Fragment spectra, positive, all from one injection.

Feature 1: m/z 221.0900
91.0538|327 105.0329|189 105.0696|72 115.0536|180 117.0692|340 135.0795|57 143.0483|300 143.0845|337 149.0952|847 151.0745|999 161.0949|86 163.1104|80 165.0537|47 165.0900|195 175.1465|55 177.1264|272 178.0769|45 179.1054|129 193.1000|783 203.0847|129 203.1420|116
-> Fragments with one fitting formula: 143.0845 C11H11+, 117.0692 C9H9+, 115.0536 C9H7+, 105.0696 C8H9+, 91.0538 C7H7+. Possible markers: 91.0538 (benzyl or tropylium). No confident formula. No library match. RT = 828 s

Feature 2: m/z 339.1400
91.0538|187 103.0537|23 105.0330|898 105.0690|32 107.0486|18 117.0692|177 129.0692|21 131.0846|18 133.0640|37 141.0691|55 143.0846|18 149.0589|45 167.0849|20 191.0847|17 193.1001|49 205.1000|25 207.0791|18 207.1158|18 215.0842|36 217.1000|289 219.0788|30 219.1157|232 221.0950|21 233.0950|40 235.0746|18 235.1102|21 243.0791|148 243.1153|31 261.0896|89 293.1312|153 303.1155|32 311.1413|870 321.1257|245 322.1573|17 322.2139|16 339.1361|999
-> Fragments with one fitting formula: 141.0691 C11H9+, 117.0692 C9H9+, 91.0538 C7H7+. Possible markers: 91.0538 (benzyl or tropylium). No confident formula. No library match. RT = 817 s

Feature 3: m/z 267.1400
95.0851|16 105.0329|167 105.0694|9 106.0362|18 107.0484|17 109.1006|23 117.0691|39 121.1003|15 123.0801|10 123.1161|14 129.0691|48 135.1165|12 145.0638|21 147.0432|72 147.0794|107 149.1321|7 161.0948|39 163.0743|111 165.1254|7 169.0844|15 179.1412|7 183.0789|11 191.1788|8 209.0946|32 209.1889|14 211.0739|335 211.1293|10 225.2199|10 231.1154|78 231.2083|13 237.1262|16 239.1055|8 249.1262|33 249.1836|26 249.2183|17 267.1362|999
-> Fragments with one fitting formula: 117.0691 C9H9+, 109.1006 C8H13+. No confident formula. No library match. RT = 828 s

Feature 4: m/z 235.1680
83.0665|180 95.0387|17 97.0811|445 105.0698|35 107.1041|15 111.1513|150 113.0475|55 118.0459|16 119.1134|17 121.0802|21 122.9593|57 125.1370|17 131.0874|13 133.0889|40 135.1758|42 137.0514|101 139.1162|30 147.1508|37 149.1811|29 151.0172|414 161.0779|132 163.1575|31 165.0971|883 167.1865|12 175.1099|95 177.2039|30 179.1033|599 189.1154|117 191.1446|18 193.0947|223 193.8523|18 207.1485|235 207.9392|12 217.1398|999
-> The ion is C15H23O2+. A better scan would help confirm this. Much of the strong signal is not assigned to this ion. RT = 833 s

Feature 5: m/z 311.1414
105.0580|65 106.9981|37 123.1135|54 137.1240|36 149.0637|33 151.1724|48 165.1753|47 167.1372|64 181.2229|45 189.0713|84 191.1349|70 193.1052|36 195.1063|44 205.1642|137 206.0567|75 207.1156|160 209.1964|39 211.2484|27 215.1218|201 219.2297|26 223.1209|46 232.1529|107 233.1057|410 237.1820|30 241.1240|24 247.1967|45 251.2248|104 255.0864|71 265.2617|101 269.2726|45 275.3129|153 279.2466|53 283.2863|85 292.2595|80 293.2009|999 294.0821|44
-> The ion is C23H19O+. A better scan would help confirm this. Much of the strong signal is not assigned to this ion. RT = 818 s

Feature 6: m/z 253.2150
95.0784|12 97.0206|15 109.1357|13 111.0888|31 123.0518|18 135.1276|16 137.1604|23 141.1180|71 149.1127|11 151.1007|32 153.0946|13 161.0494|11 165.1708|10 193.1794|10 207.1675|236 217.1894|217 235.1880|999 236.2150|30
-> The ion is C16H29O2+. A better scan would help confirm this. Much of the strong signal is not assigned to this ion. RT = 805 s

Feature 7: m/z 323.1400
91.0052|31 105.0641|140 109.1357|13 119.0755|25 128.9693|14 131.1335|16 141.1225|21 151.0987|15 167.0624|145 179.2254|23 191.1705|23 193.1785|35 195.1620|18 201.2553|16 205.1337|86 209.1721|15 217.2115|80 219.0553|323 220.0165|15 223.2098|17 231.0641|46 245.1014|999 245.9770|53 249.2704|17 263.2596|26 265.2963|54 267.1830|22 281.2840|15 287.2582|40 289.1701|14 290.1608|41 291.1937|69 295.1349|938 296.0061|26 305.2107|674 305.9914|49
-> Best ion formula, uncertain: C24H19O+. A better scan would help confirm this. Much of the strong signal is not assigned to this ion. RT = 823 s

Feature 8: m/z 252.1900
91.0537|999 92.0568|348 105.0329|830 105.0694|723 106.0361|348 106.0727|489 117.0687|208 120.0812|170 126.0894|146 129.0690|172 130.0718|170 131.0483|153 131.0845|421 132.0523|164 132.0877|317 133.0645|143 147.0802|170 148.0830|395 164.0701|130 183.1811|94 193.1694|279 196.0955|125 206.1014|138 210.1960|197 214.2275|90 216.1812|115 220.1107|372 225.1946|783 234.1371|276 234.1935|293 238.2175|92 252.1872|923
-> No confident formula. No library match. RT = 812 s

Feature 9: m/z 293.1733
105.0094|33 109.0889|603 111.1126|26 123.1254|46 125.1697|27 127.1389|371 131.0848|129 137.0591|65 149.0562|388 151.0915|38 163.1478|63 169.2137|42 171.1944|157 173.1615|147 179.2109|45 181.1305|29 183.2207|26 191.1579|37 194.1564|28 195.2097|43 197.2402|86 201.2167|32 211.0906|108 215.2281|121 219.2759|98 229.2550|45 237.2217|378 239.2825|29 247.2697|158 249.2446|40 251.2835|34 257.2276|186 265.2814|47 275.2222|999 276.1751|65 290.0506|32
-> The ion is C17H25O4+. A better scan would help confirm this. Much of the strong signal is not assigned to this ion. RT = 837 s

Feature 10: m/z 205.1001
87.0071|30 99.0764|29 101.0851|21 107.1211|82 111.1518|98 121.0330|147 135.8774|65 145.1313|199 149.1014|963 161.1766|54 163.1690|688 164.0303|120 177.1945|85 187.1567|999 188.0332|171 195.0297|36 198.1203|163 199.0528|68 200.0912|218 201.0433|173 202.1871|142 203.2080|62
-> Best ion formula, uncertain: C16H13+. This ion alone may not settle the call. Much of the strong signal is not assigned to this ion. RT = 847 s

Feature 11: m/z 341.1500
91.0537|226(C7H7+) 105.0329|999(C7H5O+) 105.0692|81(C8H9+) 107.0487|19 117.0692|277(C9H9+) 121.0641|16 129.0692|28 133.0639|79(C9H9O+) 141.0692|37 143.0483|45(C10H7O+) 143.0846|93(C11H11+) 147.0433|27 147.0796|31 149.0587|109(C9H9O2+) 167.0845|35 181.1002|31 193.0999|74(C15H13+) 205.1000|36 209.0945|50(C15H13O+) 217.1002|35 219.1023|195 220.1098|16 221.0948|667(C16H13O+) 222.0978|18 223.0740|23 235.1105|28 237.0895|25 245.0949|32 245.1310|22 247.1102|69(C18H15O+ (C6H6O lost)) 249.1097|17 263.1056|27 305.1310|31 323.1389|60 324.9840|31 341.1466|146
-> Best ion formula, uncertain: C24H21O2+. RT = 811 s

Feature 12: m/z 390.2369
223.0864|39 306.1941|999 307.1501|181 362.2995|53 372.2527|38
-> Candidate ion formulas, none certain: C21H32N3O4+ 0.17. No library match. RT = 808 s

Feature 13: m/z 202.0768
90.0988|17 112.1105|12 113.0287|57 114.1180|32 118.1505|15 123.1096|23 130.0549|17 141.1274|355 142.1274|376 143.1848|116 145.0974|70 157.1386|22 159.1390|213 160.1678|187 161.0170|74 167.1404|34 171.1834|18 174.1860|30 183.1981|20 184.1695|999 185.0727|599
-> No confident formula. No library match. RT = 807 s

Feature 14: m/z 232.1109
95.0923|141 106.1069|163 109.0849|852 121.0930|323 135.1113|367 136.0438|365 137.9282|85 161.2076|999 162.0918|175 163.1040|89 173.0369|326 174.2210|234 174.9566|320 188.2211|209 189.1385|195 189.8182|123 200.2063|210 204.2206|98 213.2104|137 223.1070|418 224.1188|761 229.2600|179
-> Precursor loses C3H9N to 173.0369. No confident formula. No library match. RT = 804 s

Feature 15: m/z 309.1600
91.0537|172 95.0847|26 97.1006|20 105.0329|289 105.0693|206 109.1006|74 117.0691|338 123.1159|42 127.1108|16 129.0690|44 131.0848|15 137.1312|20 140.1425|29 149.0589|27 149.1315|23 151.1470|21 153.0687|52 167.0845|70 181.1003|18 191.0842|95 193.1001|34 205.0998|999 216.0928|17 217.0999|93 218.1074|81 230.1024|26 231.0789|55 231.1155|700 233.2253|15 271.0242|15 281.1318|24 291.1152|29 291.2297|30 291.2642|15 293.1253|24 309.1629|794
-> Fragments with one fitting formula: 117.0691 C9H9+, 109.1006 C8H13+, 105.0693 C8H9+, 91.0537 C7H7+. Possible markers: 91.0537 (benzyl or tropylium). Candidate ion formulas, none certain: C16H25N2O2S+ 0.11. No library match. RT = 835 s

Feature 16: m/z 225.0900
91.0537|74(C7H7+) 95.0850|10 105.0329|999(C7H5O+) 105.0691|62(C8H9+) 106.0363|39 109.1006|10 121.0275|14 123.1161|12 129.0690|31 145.0639|27 146.0673|52 147.0431|89(C9H7O2+ (C6H6 lost)) 147.0794|76 206.1034|51 207.0790|27 207.1177|20 225.0896|547(C15H13O2+ (precursor))
-> Tentatively Dibenzoylmethane, O=C(CC(=O)c1ccccc1)c1ccccc1 or a related isomer (C15H12O2, [M+H]+). RT = 809 s.
Structure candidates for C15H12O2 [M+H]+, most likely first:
- Dibenzoylmethane, O=C(CC(=O)c1ccccc1)c1ccccc1, p=0.41
- none of these, p=0.59

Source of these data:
Organism or sample type: Homo sapiens
Instrument: LTQ Orbitrap Velos
Run details: extract: MPLEx chloroform/methanol, lipid phase; time: 48 h; material: primary human airway epithelial cells; method: lipidomics, positive mode, LC-MS/MS, LTQ Orbitrap Velos; treatment: icMERS-CoV infection
Project: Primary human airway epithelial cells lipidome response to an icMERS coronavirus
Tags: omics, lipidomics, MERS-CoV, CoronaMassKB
